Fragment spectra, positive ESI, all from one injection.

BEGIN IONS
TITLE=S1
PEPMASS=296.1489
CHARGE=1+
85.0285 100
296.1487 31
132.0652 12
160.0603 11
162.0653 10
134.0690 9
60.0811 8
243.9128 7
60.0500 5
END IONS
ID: Formula candidates: C15H22NO5+ 0.57. Assuming C15H22NO5+: main product ions: 160.0603 C6H10NO4+, 132.0652 C5H10NO3+, 85.0285 C4H5O2+, 60.0811 C3H10N+. tR 1.0 min.

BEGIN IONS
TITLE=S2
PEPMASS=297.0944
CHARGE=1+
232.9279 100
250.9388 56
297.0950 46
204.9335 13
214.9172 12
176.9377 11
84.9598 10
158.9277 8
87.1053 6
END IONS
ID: Likely inorganic or metal-containing ion. Estimated probability 0.80. tR 2.6 min.

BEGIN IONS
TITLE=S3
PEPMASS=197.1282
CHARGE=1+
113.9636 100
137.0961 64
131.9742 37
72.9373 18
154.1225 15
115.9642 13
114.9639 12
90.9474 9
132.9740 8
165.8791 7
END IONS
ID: Tentative composition C10H17N2O2+. The call may need more than this one scan. Some main peaks are unassigned, so the spectrum may be mixed. tR 2.7 min.

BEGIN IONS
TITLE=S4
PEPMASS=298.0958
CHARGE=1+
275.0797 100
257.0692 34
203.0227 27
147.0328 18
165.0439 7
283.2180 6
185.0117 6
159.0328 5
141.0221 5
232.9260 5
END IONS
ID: Probably not a sample metabolite as such: calcium adduct ion, CaC12H20NO5+. Estimated probability 0.65. tR 2.7 min.

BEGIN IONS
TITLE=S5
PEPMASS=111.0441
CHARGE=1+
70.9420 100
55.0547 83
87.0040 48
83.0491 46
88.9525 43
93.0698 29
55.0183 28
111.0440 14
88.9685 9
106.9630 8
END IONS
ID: Composition C6H7O2+; not identified further. tR 2.7 min.

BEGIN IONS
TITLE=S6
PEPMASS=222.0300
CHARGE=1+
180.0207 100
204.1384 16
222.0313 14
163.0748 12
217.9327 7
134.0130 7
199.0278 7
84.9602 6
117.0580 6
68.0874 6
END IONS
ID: Ion C11H9ClNO2+, likely [M+H]+ of C11H8ClNO2; structure open. Estimated probability 0.81. tR 2.8 min.
Fragment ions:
  180.0207 C9H7ClNO+ (loss of C2H2O)
  222.0313 C11H9ClNO2+ precursor

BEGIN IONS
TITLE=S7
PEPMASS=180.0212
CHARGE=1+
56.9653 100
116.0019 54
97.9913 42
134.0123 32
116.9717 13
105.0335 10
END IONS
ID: Tentative composition C9H7ClNO+. Possibly formed in the source. tR 2.8 min.

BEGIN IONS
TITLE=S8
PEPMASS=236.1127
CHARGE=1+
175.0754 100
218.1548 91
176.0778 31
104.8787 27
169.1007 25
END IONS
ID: Tentative composition C9H18NO6+. A better scan would help confirm this. tR 3.0 min.

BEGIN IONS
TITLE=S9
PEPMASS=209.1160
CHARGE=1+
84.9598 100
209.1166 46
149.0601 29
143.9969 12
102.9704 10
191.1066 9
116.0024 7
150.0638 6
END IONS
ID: Tentative composition C12H17O3+. A better scan would help confirm this. Some main peaks are unassigned, so the spectrum may be mixed. tR 3.3 min.

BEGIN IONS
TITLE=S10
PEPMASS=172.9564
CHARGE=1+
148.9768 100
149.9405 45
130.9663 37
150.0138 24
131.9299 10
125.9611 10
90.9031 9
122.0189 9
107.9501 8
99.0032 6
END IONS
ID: Likely inorganic or metal-containing ion. Estimated probability 0.80. tR 4.2 min.

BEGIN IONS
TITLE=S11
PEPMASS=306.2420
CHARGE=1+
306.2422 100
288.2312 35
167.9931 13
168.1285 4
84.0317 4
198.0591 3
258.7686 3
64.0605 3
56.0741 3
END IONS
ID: Tentative composition C19H32NO2+. Estimated probability 0.84. tR 4.5 min.
Fragment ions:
  288.2312 C19H30NO+ (loss of H2O)
  306.2422 C19H32NO2+ precursor

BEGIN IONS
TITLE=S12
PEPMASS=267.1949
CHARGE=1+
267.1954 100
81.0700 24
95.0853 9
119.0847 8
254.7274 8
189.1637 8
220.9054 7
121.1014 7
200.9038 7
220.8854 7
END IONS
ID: Tentative composition C16H27O3+. Estimated probability 0.87. tR 5.0 min.
Possible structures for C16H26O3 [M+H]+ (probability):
  C=C1C2CC(C)(C)CCC2(C(=O)OC)CCC1(C)O 0.09
  CC(=O)OC1C=C2C(O)CC(C(C)C)C2(C)CCC1 0.04
  none of these 0.87
Fragment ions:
  81.0700 C6H9+
  95.0853 C7H11+
  119.0847 C9H11+
  121.1014 C9H13+
  189.1637 C14H21+ (loss of C2H6O3)
  267.1954 C16H27O3+ precursor

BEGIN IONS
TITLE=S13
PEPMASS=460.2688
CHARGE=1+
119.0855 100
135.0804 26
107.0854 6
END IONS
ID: Formula candidates: C26H38NO6+ 0.89. Assuming C26H38NO6+: fragment formulas: 135.0804 C9H11O+, 119.0855 C9H11+, 107.0854 C8H11+. tR 5.5 min.

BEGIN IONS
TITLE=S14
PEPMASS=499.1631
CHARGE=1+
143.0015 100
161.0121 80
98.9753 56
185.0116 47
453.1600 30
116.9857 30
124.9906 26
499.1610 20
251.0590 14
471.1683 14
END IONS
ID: Losses from the precursor: CO to 471.1683. tR 5.6 min.

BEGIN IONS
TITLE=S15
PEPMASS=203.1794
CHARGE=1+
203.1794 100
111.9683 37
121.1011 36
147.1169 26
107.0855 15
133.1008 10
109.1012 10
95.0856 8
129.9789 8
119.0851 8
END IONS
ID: Composition C15H23+; not identified further. Estimated probability 1.00. tR 5.9 min.
Fragment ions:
  95.0856 C7H11+
  107.0855 C8H11+ (loss of C7H12)
  109.1012 C8H13+ (loss of C7H10)
  119.0851 C9H11+ (loss of C6H12)
  121.1011 C9H13+ (loss of C6H10)
  133.1008 C10H13+ (loss of C5H10)
  147.1169 C11H15+ (loss of C4H8)
  203.1794 C15H23+ precursor

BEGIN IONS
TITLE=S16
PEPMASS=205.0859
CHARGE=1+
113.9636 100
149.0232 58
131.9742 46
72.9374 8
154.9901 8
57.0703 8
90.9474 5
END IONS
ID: Composition C12H13O3+; not identified further. Some main peaks are unassigned, so the spectrum may be mixed. tR 6.7 min.

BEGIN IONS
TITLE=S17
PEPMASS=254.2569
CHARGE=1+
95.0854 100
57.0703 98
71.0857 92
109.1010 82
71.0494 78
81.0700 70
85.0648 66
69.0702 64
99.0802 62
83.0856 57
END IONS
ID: Unknown. tR 7.1 min.

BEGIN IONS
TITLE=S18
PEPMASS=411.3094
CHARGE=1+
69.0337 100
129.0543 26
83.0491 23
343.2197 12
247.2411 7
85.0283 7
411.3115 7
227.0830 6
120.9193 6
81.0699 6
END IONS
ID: Tentative composition C24H43O5+. Estimated probability 0.80. tR 7.1 min.
Possible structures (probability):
  CCCCCCCCC=CCCCCCCCC(=O)OC1COC2C(O)COC12 as [M+H]+ 0.42
  Sorbitan monooleate, CCCCCCCCC=CCCCCCCCC(=O)OCC(O)C1OCC(O)C1O as [M+H-H2O]+ 0.12
  none of these 0.46
Fragment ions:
  69.0337 C4H5O+
  81.0699 C6H9+
  83.0491 C5H7O+
  85.0283 C4H5O2+
  129.0543 C6H9O3+
  247.2411 C18H31+
  411.3115 C24H43O5+ precursor

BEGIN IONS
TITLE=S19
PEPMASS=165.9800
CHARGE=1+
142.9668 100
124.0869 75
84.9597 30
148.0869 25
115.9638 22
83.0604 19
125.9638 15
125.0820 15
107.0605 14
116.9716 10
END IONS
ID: Likely inorganic or metal-containing ion. A better scan would help confirm this. Estimated probability 0.78. tR 8.3 min.

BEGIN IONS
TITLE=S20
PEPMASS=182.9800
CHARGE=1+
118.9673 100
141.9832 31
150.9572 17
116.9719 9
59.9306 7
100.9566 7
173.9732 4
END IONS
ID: Likely inorganic or metal-containing ion. Estimated probability 0.80. tR 8.6 min.

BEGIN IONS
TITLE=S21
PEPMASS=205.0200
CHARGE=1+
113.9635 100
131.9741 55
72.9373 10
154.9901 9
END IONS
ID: Likely inorganic or metal-containing ion. Estimated probability 0.80. tR 9.0 min.

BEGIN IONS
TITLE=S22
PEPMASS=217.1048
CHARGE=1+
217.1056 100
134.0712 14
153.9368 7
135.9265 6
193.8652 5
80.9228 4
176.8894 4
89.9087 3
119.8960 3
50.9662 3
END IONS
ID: Likely inorganic or metal-containing ion. A better scan would help confirm this. Estimated probability 0.78. tR 11.7 min.

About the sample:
Organism or sample type: Homo sapiens
Instrument: Q Exactive
Clinical group: sleep deprivation
Sampling clock time: 23:15
Extract: methanol-water (4:1)
Method: C18 positive mode Q Exactive
Time: Visit1
Material: blood plasma
Study: ONR Primary - Human-Plasma
